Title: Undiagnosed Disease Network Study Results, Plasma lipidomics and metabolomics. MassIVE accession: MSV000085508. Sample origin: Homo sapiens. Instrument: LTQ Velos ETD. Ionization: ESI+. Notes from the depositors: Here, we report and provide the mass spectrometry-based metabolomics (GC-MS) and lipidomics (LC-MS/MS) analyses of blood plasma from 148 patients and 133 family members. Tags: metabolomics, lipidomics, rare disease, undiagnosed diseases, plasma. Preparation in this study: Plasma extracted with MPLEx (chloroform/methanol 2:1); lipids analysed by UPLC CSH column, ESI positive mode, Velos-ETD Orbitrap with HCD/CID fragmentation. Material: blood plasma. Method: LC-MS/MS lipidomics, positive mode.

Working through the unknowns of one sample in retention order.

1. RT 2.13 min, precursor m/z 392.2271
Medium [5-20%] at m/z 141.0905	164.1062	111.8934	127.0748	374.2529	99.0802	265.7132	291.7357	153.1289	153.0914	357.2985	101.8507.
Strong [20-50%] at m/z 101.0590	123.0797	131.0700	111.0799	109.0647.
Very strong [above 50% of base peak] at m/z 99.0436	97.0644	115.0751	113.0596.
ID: Best ion formula, uncertain: C18H34NO8+. (p = 0.64).
Peak formulas, by exact mass: 97.0644 = C6H9O+; 99.0436 = C5H7O2+; 99.0802 = C6H11O+; 101.0590 = C5H9O2+; 109.0647 = C7H9O+; 111.0799 = C7H11O+; 113.0596 = C6H9O2+; 115.0751 = C6H11O2+; 123.0797 = C8H11O+; 127.0748 = C7H11O2+; 131.0700 = C6H11O3+; 141.0905 = C8H13O2+; 153.0914 = C9H13O2+; 164.1062 = C10H14NO+

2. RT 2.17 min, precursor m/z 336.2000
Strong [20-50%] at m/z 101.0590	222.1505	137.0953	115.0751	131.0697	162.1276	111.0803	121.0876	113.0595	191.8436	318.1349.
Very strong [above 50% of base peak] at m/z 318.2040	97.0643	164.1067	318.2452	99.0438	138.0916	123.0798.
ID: Ion formula C15H30NO7+; adduct and structure open. Another ion of the same compound would help confirm this. (p = 0.91).
Peak formulas, by exact mass: 97.0643 = C6H9O+; 99.0438 = C5H7O2+; 101.0590 = C5H9O2+; 111.0803 = C7H11O+; 113.0595 = C6H9O2+; 115.0751 = C6H11O2+; 121.0876 = C8H11N+•; 123.0798 = C8H11O+; 131.0697 = C6H11O3+; 137.0953 = C9H13O+; 138.0916 = C8H12NO+; 162.1276 = C11H16N+; 164.1067 = C10H14NO+

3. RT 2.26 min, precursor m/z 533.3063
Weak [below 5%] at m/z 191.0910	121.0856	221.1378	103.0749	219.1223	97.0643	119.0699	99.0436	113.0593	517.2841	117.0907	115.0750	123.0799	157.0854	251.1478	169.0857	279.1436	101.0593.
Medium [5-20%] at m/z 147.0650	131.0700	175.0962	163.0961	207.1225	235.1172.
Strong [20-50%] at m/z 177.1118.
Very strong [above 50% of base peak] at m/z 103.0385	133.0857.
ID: Best ion formula, uncertain: C30H45O8+. A better scan would help confirm this. (p = 0.68).
Peak formulas, by exact mass: 103.0385 = C4H7O3+; 131.0700 = C6H11O3+; 147.0650 = C6H11O4+; 163.0961 = C7H15O4+; 175.0962 = C8H15O4+; 191.0910 = C8H15O5+; 207.1225 = C9H19O5+; 235.1172 = C10H19O6+
